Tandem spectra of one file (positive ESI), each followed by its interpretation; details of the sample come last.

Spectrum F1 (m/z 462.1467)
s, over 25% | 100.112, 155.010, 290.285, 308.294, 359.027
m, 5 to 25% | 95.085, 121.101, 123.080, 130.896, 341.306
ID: Low-mass fragments fit 121.101 C9H13+, 100.112 C6H14N+, 95.085 C7H11+. No formula scored well. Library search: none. Elutes at 19.1 min.

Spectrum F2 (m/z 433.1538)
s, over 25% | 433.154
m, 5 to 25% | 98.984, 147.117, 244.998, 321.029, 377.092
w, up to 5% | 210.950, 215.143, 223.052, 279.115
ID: Mass differences fit C4H8 to 377.092. Low-mass fragments fit 147.117 C11H15+. Tentative formulas, best first: C24H27NaO4P+, score 0.09. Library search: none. Elutes at 19.1 min.

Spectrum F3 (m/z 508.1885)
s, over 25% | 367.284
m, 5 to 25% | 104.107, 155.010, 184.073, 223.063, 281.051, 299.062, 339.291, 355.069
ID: Reads as siloxane background ion. Confidence 0.95. Elutes at 19.2 min.

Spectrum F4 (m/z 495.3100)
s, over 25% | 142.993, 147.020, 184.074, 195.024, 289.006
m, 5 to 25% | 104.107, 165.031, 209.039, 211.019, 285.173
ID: Tentative composition C29H44NaO5+. This spectrum alone may not be enough to confirm it. Elutes at 19.2 min.

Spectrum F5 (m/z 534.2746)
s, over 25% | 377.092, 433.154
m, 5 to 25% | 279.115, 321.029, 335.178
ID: Tentative formulas, best first: C25H46NO7P2+, score 0.43. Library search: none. Elutes at 19.3 min.

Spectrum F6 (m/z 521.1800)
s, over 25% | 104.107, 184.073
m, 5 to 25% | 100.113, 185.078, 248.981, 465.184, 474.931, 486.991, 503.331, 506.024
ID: Low-mass fragments fit 104.107 C5H14NO+, 100.113 C6H14N+. Commonly read as 104.107 (choline), though other structures fit. No formula scored well. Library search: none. Elutes at 19.5 min.

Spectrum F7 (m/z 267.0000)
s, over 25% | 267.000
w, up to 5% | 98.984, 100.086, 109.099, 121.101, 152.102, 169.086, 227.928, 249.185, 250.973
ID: Reads as inorganic or metal-containing ion. A better scan would help confirm this. Confidence 0.78. Elutes at 19.5 min.

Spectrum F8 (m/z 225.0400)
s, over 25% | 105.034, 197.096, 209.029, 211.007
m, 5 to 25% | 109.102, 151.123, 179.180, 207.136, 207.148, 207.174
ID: No formula scored well. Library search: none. Elutes at 19.5 min.

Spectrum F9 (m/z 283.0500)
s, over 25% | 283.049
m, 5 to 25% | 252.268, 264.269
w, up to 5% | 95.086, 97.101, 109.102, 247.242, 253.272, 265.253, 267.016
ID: Low-mass fragments fit 97.101 C7H13+, 95.086 C7H11+. No formula scored well. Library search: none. Elutes at 19.7 min.

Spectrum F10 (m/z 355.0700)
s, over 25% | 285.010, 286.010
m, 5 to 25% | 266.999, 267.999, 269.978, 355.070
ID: Reads as siloxane background ion. A better scan would help confirm this. Confidence 0.93. Elutes at 20.0 min.

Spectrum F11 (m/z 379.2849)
s, over 25% | 203.180 [C15H23+ loss of C8H16O4], 269.227 [C20H29+ loss of C3H10O4], 287.237 [C20H31O+ loss of C3H8O3], 379.285 [C23H39O4+ precursor]
m, 5 to 25% | 121.101 [C9H13+], 175.148 [C13H19+], 189.164 [C14H21+ loss of C9H18O4], 245.227 [C18H29+ loss of C5H10O4], 259.242 [C19H31+ loss of C4H8O4], 305.248 [C20H33O2+ loss of C3H6O2]
ID: C23H39O4+; most likely C23H38O4 as [M+H]+. No structure assigned. Class: Glycerolipids. Confidence 0.96. Elutes at 20.1 min.

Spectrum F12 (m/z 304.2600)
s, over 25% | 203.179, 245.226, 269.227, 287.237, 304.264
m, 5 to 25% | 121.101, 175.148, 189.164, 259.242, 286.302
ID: No formula scored well. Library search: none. Elutes at 20.2 min.

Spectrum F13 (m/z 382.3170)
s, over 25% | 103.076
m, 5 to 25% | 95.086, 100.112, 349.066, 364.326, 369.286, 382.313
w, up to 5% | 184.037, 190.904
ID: Low-mass fragments fit 103.076 C5H11O2+, 100.112 C6H14N+, 95.086 C7H11+. No formula scored well. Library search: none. Elutes at 20.3 min.

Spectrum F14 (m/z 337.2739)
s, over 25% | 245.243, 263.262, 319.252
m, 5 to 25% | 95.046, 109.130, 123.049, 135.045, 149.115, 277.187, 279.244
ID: Ion formula C21H37O3+; adduct and structure open. A better scan would help confirm this. Much of the strong signal is not assigned to this ion. Elutes at 20.5 min.

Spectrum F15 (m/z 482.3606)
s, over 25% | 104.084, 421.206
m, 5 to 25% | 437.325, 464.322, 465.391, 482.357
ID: Ion formula C24H53NO6P+; adduct and structure open. Class: Glycerophospholipids. A better scan would help confirm this. Confidence 0.93. Elutes at 20.7 min.

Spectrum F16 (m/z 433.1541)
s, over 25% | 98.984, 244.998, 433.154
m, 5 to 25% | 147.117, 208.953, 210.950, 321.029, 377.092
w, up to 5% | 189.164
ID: Mass differences fit C4H8 to 377.092. Low-mass fragments fit 147.117 C11H15+. No formula scored well. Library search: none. Elutes at 20.7 min.

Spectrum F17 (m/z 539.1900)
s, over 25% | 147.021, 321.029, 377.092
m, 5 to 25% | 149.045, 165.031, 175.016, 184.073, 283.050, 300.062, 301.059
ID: No formula scored well. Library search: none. Elutes at 20.9 min.

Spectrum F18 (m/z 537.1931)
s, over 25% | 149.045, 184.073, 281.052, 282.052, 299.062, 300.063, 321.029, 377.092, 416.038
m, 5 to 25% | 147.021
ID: No formula scored well. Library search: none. Elutes at 20.9 min.

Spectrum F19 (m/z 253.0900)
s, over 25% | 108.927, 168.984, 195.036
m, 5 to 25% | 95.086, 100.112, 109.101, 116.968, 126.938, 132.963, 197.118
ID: Low-mass fragments fit 109.101 C8H13+, 95.086 C7H11+. No formula scored well. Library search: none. Elutes at 21.0 min.

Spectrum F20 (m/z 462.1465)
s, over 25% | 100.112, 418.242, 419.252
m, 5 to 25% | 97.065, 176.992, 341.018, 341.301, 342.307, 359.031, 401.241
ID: Low-mass fragments fit 100.112 C6H14N+. No formula scored well. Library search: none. Elutes at 21.1 min.

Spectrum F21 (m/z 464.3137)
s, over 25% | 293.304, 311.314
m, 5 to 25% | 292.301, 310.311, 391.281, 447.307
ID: Ion formula C23H47NO6P+; adduct and structure open. Elutes at 21.2 min.

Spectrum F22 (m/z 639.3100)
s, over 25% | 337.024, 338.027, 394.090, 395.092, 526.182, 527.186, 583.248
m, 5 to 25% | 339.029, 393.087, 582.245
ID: Mass differences fit C4H8 to 583.248. No formula scored well. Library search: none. Elutes at 21.4 min.

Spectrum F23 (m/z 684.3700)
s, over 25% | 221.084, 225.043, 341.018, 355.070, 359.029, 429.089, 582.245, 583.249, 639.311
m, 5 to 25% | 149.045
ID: Reads as siloxane background ion. Confidence 0.95. Elutes at 21.4 min.

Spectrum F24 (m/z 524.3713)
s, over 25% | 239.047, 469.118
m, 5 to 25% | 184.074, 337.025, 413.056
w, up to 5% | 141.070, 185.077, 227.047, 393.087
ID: Ion formula C26H55NO7P+; adduct and structure open. Much of the strong signal is not assigned to this ion. Elutes at 21.7 min.

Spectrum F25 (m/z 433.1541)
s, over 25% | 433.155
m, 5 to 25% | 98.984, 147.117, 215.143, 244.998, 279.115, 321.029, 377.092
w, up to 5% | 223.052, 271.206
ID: Mass differences fit C4H8 to 377.092. Low-mass fragments fit 147.117 C11H15+. Tentative formulas, best first: C24H27NaO4P+, score 0.09. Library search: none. Elutes at 21.7 min.

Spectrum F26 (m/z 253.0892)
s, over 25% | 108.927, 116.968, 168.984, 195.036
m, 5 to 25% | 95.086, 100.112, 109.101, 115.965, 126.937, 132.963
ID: Low-mass fragments fit 109.101 C8H13+, 95.086 C7H11+. No formula scored well. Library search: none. Elutes at 22.2 min.

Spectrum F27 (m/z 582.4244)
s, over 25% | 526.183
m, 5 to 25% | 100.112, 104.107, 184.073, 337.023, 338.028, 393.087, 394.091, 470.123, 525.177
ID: Low-mass fragments fit 104.107 C5H14NO+, 100.112 C6H14N+. Commonly read as 104.107 (choline), though other structures fit. No formula scored well. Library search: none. Elutes at 22.7 min.

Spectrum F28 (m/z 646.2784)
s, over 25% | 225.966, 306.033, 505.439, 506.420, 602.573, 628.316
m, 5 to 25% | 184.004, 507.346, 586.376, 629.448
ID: Tentative composition C32H44N3O9S+. A better scan would help confirm this. Much of the strong signal is not assigned to this ion. Elutes at 22.8 min.

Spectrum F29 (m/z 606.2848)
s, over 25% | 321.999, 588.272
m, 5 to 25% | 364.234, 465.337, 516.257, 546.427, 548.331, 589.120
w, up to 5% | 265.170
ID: Tentative formulas, best first: C30H44N3O8S+, score 0.36. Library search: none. Elutes at 22.9 min.

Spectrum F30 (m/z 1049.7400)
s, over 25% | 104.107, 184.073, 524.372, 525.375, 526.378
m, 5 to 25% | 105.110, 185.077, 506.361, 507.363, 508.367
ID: Tentative composition C52H109N2O14P2+. The selected precursor is its M+2 isotope peak. Confidence 0.89. Elutes at 22.9 min.

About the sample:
Source: Mus musculus
Instrument: LTQ Orbitrap Velos
Run details: time: 4 days; material: lung; method: lipidomics LC-MS/MS positive mode, LTQ Orbitrap Velos
Project: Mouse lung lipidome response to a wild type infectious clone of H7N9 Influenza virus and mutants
